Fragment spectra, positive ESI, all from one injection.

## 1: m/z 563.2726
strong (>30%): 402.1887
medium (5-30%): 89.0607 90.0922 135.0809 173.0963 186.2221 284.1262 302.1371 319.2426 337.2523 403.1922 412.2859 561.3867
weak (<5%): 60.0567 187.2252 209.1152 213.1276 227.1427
Low-mass fragments fit 135.0809 C9H11O+, 90.0922 C4H12NO+, 89.0607 C4H9O2+. Retention time: 713 s.

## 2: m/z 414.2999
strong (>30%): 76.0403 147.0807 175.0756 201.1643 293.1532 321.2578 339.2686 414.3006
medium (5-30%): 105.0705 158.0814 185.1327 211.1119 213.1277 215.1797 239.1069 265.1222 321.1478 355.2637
Tentatively Glycoursodeoxycholic acid, CC(CCC(=O)NCC(=O)O)C1CCC2C3C(O)CC4CC(O)CCC4(C)C3CCC12C (C26H43NO5, [M+H-2H2O]+). Class: Steroids and steroid derivatives. Retention time: 713 s.
Peak formulas, by exact mass: m/z 76.0403 C2H6NO2+ | m/z 105.0705 C8H9+ | m/z 147.0807 C10H11O+ | m/z 158.0814 C7H12NO3+ | m/z 175.0756 C11H11O2+ | m/z 185.1327 C14H17+ | m/z 201.1643 C15H21+ | m/z 211.1119 C15H15O+ | m/z 213.1277 C15H17O+ | m/z 215.1797 C16H23+ | m/z 321.2578 C24H33+ (C2H7NO3 lost) | m/z 339.2686 C24H35O+ (C2H5NO2 lost) | m/z 355.2637 C24H35O2+ (C2H5NO lost) | m/z 414.3006 C26H40NO3+ precursor
Chance of each structure: 61% Glycoursodeoxycholic acid, CC(CCC(=O)NCC(=O)O)C1CCC2C3C(O)CC4CC(O)CCC4(C)C3CCC12C as [M+H-2H2O]+ | 11% Glycohyodeoxycholic acid, CC(CCC(=O)NCC(=O)O)C1CCC2C3CC(O)C4CC(O)CCC4(C)C3CCC12C as [M+H-2H2O]+ | 5% CC(CCC(=O)NCC(=O)O)C1CCC2C3CC=C4CC(O)CCC4(C)C3CCC12C as [M+H-H2O]+ | 23% none of these

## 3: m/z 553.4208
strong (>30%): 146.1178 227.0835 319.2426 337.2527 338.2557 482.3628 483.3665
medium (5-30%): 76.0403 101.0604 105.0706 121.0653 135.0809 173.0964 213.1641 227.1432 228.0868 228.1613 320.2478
Ion C31H57N2O6+, likely [M+NH4]+ of C31H53NO6; structure open. Retention time: 714 s.

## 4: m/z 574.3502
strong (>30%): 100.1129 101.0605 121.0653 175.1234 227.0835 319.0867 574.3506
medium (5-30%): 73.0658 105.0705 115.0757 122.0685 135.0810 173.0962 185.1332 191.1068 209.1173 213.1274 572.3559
Ion C31H53KNO6+, likely [M+K]+ of C31H53NO6; structure open. Class: Steroids and steroid derivatives. This ion alone may not settle the call. Retention time: 714 s.
Peak formulas, by exact mass: m/z 73.0658 C4H9O+ | m/z 100.1129 C6H14N+ | m/z 101.0605 C5H9O2+ | m/z 105.0705 C8H9+ | m/z 115.0757 C6H11O2+ | m/z 121.0653 C8H9O+ | m/z 135.0810 C9H11O+ | m/z 173.0962 C12H13O+ | m/z 185.1332 C14H17+ | m/z 191.1068 C12H15O2+ | m/z 209.1173 C12H17O3+ | m/z 213.1274 C15H17O+ | m/z 227.0835 C13H16KO+ | m/z 574.3506 C31H53KNO6+ precursor

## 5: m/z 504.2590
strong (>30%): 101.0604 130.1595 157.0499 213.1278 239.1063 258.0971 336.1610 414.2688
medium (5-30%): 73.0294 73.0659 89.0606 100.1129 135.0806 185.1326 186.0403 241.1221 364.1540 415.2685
Tentative composition C27H38NO8+. This ion alone may not settle the call. Retention time: 714 s.
Peak formulas, by exact mass: m/z 73.0294 C3H5O2+ | m/z 73.0659 C4H9O+ | m/z 100.1129 C6H14N+ | m/z 101.0604 C5H9O2+ | m/z 130.1595 C8H20N+ | m/z 135.0806 C9H11O+ | m/z 157.0499 C7H9O4+ | m/z 185.1326 C14H17+ | m/z 186.0403 C7H8NO5+ | m/z 213.1278 C15H17O+ | m/z 239.1063 C16H15O2+ | m/z 241.1221 C16H17O2+ | m/z 258.0971 C11H16NO6+ | m/z 364.1540 C19H24O7+•

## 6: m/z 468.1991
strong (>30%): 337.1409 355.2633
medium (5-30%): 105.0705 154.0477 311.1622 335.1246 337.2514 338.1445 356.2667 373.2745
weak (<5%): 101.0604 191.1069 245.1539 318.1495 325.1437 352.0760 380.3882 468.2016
Tentative composition C24H31NNaO7+. A better scan would help confirm this. Much of the strong signal is not assigned to this ion. Retention time: 714 s.

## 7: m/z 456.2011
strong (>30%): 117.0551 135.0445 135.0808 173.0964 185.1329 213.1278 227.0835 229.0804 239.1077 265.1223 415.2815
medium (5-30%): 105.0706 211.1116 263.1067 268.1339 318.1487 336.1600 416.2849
Tentative composition C25H30NO7+. This ion alone may not settle the call. Retention time: 715 s.
Peak formulas, by exact mass: m/z 105.0706 C8H9+ | m/z 117.0551 C5H9O3+ | m/z 135.0445 C8H7O2+ | m/z 135.0808 C9H11O+ | m/z 173.0964 C12H13O+ | m/z 185.1329 C14H17+ | m/z 211.1116 C15H15O+ | m/z 213.1278 C15H17O+ | m/z 239.1077 C16H15O2+ | m/z 263.1067 C18H15O2+ | m/z 265.1223 C18H17O2+ | m/z 268.1339 C17H18NO2+ | m/z 318.1487 C21H20NO2+ | m/z 336.1600 C21H22NO3+

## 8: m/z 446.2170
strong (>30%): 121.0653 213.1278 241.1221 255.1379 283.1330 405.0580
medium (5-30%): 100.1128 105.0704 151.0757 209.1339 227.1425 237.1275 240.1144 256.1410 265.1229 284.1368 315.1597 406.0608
Ion C24H32NO7+, likely [M+H]+ of C24H31NO7; structure open. Retention time: 715 s.
Peak formulas, by exact mass: m/z 100.1128 C6H14N+ | m/z 105.0704 C8H9+ | m/z 121.0653 C8H9O+ | m/z 151.0757 C9H11O2+ | m/z 209.1339 C16H17+ | m/z 213.1278 C15H17O+ | m/z 237.1275 C17H17O+ | m/z 240.1144 C16H16O2+• | m/z 241.1221 C16H17O2+ | m/z 255.1379 C17H19O2+ | m/z 265.1229 C18H17O2+ | m/z 283.1330 C18H19O3+ | m/z 315.1597 C19H23O4+

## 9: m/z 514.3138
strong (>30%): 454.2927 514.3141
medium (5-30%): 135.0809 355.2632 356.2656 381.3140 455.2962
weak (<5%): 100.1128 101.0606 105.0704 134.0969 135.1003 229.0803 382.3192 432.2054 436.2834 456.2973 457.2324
Ion C28H45NNaO6+, likely [M+Na]+ of C28H45NO6; structure open. Retention time: 716 s.
Peak formulas, by exact mass: m/z 100.1128 C6H14N+ | m/z 105.0704 C8H9+ | m/z 134.0969 C9H12N+ | m/z 135.0809 C9H11O+ | m/z 381.3140 C25H42NaO+ | m/z 454.2927 C26H41NNaO4+ (C2H4O2 lost) | m/z 514.3141 C28H45NNaO6+ precursor

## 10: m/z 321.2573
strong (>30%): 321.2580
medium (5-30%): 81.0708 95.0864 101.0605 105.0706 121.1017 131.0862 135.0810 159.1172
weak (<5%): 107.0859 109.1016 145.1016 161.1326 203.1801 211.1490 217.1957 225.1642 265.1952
Tentative composition C24H33+. Possibly formed in the source. Retention time: 716 s.
Peak formulas, by exact mass: m/z 81.0708 C6H9+ | m/z 95.0864 C7H11+ | m/z 105.0706 C8H9+ | m/z 107.0859 C8H11+ | m/z 109.1016 C8H13+ | m/z 121.1017 C9H13+ | m/z 131.0862 C10H11+ | m/z 145.1016 C11H13+ | m/z 159.1172 C12H15+ | m/z 161.1326 C12H17+ | m/z 203.1801 C15H23+ | m/z 211.1490 C16H19+ | m/z 217.1957 C16H25+ | m/z 225.1642 C17H21+ (C7H12 lost) | m/z 265.1952 C20H25+ (C4H8 lost) | m/z 321.2580 C24H33+ precursor

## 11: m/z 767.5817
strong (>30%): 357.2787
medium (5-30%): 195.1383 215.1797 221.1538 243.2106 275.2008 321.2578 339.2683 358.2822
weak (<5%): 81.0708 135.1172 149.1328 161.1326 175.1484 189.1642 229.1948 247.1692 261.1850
Tentatively CC(CCC(=O)OC1CCC2(C)C(CCC3C2CC(O)C2(C)C(C(C)CCC(=O)O)CCC32)C1)C1CCC2C3CCC4CC(O)CCC4(C)C3CC(O)C12C or a related isomer (C48H78O7, [M+H]+). Class: Steroids and steroid derivatives. Retention time: 716 s.
Peak formulas, by exact mass: m/z 81.0708 C6H9+ | m/z 135.1172 C10H15+ | m/z 149.1328 C11H17+ | m/z 175.1484 C13H19+ | m/z 195.1383 C12H19O2+ | m/z 215.1797 C16H23+ | m/z 221.1538 C14H21O2+ | m/z 229.1948 C17H25+ | m/z 243.2106 C18H27+ | m/z 247.1692 C16H23O2+ | m/z 275.2008 C18H27O2+ | m/z 321.2578 C24H33+ | m/z 339.2683 C24H35O+ | m/z 357.2787 C24H37O2+

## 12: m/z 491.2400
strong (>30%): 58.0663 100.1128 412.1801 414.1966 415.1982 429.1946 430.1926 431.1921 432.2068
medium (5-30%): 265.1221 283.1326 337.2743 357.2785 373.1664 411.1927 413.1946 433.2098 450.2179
Tentative composition C25H35N2O8+. This spectrum alone may not be enough to confirm it. Retention time: 717 s.

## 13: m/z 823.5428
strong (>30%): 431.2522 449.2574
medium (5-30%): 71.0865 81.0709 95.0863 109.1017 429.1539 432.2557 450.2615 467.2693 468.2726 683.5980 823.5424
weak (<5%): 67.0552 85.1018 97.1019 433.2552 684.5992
Low-mass fragments fit 109.1017 C8H13+, 95.0863 C7H11+, 81.0709 C6H9+, 71.0865 C5H11+. Retention time: 717 s.

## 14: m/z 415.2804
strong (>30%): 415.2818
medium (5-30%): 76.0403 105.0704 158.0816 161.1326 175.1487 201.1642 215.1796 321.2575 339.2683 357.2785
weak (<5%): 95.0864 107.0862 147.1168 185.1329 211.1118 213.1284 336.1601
Tentative composition C24H40NaO4+. Class: Steroids and steroid derivatives. Retention time: 717 s.
Peak formulas, by exact mass: m/z 95.0864 C7H11+ | m/z 105.0704 C8H9+ | m/z 107.0862 C8H11+ | m/z 147.1168 C11H15+ | m/z 161.1326 C12H17+ | m/z 175.1487 C13H19+ | m/z 185.1329 C14H17+ | m/z 201.1642 C15H21+ | m/z 211.1118 C15H15O+ | m/z 213.1284 C15H17O+ | m/z 215.1796 C16H23+ | m/z 415.2818 C24H40NaO4+ precursor

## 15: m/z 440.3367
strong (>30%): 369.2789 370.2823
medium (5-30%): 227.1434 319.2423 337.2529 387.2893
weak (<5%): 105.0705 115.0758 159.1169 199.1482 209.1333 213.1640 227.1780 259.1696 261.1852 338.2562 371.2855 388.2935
[M+NH4]+ of C25H42O5; probably Cholic Acid, Methyl Ester, COC(=O)CCC(C)C1CCC2C3C(O)CC4CC(O)CCC4(C)C3CC(O)C12C or a near isomer. Class: Steroids and steroid derivatives. Retention time: 718 s.
Peak formulas, by exact mass: m/z 105.0705 C8H9+ | m/z 115.0758 C6H11O2+ | m/z 213.1640 C16H21+ | m/z 227.1434 C16H19O+ | m/z 337.2529 C24H33O+ | m/z 369.2789 C25H37O2+ (H9NO3 lost) | m/z 387.2893 C25H39O3+ (2 H2O + NH3 lost)
Chance of each structure for C25H42O5 [M+NH4]+: 27% Cholic Acid, Methyl Ester, COC(=O)CCC(C)C1CCC2C3C(O)CC4CC(O)CCC4(C)C3CC(O)C12C | 6% CC(CC(C)C1CCC2C3C(O)CC4CC(O)CCC4(C)C3CC(O)C12C)C(=O)O | 3% COC(=O)CCC(C)C1CC(O)C2C3C(O)CC4CC(O)CCC4(C)C3CCC12C | 64% none of these

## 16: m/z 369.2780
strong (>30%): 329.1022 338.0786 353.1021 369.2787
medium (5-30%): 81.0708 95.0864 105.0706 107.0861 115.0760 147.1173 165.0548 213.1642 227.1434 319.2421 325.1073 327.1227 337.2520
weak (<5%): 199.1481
Composition C25H37O2+; not identified further. A better scan would help confirm this. Much of the strong signal is not assigned to this ion. Retention time: 718 s.

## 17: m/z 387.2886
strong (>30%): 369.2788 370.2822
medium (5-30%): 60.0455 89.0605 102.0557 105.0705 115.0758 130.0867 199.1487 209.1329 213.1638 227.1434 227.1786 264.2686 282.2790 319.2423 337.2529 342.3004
[M+H-2H2O]+ of C25H42O5; probably Cholic Acid, Methyl Ester, COC(=O)CCC(C)C1CCC2C3C(O)CC4CC(O)CCC4(C)C3CC(O)C12C or a near isomer. Class: Steroids and steroid derivatives. Retention time: 718 s.
Peak formulas, by exact mass: m/z 105.0705 C8H9+ | m/z 115.0758 C6H11O2+ | m/z 199.1487 C15H19+ | m/z 209.1329 C16H17+ | m/z 213.1638 C16H21+ | m/z 227.1434 C16H19O+ | m/z 319.2423 C24H31+ (CH8O3 lost) | m/z 337.2529 C24H33O+ (CH6O2 lost) | m/z 369.2788 C25H37O2+ (H2O lost)
Chance of each structure for C25H42O5 [M+H-2H2O]+: 13% Cholic Acid, Methyl Ester, COC(=O)CCC(C)C1CCC2C3C(O)CC4CC(O)CCC4(C)C3CC(O)C12C | 87% none of these

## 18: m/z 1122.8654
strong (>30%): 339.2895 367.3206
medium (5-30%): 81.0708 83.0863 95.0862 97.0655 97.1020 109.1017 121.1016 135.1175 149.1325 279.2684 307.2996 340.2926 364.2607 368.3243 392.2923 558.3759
Low-mass fragments fit 149.1325 C11H17+, 135.1175 C10H15+, 121.1016 C9H13+, 109.1017 C8H13+, 97.1020 C7H13+, 97.0655 C6H9O+, 95.0862 C7H11+, 83.0863 C6H11+, 81.0708 C6H9+. Retention time: 718 s.

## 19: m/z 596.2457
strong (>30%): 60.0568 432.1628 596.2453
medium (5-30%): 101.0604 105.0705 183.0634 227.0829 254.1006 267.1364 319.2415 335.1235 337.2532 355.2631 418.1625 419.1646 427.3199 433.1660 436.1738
Low-mass fragments fit 105.0705 C8H9+, 101.0604 C5H9O2+. Retention time: 719 s.

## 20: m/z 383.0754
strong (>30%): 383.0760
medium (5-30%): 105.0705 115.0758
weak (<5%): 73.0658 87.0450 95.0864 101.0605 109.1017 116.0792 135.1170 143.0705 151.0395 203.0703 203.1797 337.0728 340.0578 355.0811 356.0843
Tentative composition C20H15O8+. This ion alone may not settle the call. Retention time: 719 s.

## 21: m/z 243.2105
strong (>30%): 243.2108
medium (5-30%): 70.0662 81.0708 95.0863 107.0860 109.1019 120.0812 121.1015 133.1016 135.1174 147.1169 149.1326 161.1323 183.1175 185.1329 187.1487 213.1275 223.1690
Neutral losses: C4H8 to 187.1487. Low-mass fragments fit 161.1323 C12H17+, 149.1326 C11H17+, 147.1169 C11H15+, 135.1174 C10H15+, 133.1016 C10H13+, 121.1015 C9H13+, 109.1019 C8H13+, 107.0860 C8H11+, 95.0863 C7H11+, 81.0708 C6H9+. Retention time: 720 s.

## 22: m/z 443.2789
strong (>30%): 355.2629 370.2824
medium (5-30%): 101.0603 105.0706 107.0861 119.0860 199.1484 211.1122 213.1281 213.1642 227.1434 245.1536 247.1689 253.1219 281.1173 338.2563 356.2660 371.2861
Tentative composition C27H39O5+. This ion alone may not settle the call. Retention time: 720 s.
Peak formulas, by exact mass: m/z 101.0603 C5H9O2+ | m/z 105.0706 C8H9+ | m/z 107.0861 C8H11+ | m/z 119.0860 C9H11+ | m/z 199.1484 C15H19+ | m/z 211.1122 C15H15O+ | m/z 213.1281 C15H17O+ | m/z 213.1642 C16H21+ | m/z 227.1434 C16H19O+ | m/z 245.1536 C16H21O2+ | m/z 247.1689 C16H23O2+ | m/z 253.1219 C17H17O2+ | m/z 355.2629 C24H35O2+ (C3H4O3 lost)

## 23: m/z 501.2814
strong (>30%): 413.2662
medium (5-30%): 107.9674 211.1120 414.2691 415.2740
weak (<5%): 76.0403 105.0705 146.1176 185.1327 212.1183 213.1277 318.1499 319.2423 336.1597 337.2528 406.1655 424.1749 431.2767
Tentative composition C27H42NaO7+. Retention time: 721 s.
Peak formulas, by exact mass: m/z 211.1120 C15H15O+ | m/z 413.2662 C24H38NaO4+ (C3H4O3 lost) | m/z 431.2767 C24H40NaO5+ (C3H2O2 lost)
Chance of each structure for C27H42O7 [M+Na]+: 18% CC(=O)C(=O)OC1CCC2(C)C(C1)CC(O)C1C2CC(O)C2(C)C(C(C)CCC(=O)O)CCC12 | 82% none of these

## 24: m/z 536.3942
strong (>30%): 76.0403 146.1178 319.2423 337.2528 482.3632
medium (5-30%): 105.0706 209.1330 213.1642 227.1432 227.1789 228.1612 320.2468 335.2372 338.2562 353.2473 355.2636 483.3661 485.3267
Composition C31H54NO6+; not identified further. Retention time: 721 s.

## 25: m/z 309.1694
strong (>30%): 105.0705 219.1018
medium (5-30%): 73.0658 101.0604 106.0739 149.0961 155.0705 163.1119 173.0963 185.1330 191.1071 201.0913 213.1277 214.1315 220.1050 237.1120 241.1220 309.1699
Ion C17H25O5+, likely [M+H]+ of C17H24O5; structure open. Retention time: 722 s.
Peak formulas, by exact mass: m/z 73.0658 C4H9O+ | m/z 101.0604 C5H9O2+ | m/z 105.0705 C8H9+ | m/z 149.0961 C10H13O+ | m/z 155.0705 C8H11O3+ | m/z 163.1119 C11H15O+ | m/z 173.0963 C12H13O+ | m/z 185.1330 C14H17+ | m/z 191.1071 C12H15O2+ | m/z 213.1277 C15H17O+ (C2H8O4 lost) | m/z 219.1018 C13H15O3+ (C4H10O2 lost) | m/z 237.1120 C13H17O4+ (C4H8O lost) | m/z 241.1220 C16H17O2+ (CH8O3 lost) | m/z 309.1699 C17H25O5+ precursor

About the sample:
Source: Fusarium fujikuroi
Acquired on: Q Exactive
This injection: treatment: unconditioned medium control; material: culture extract; medium: low-nitrogen ICI medium (6 mM NH4NO3)
Data set: Fusarium
Accession: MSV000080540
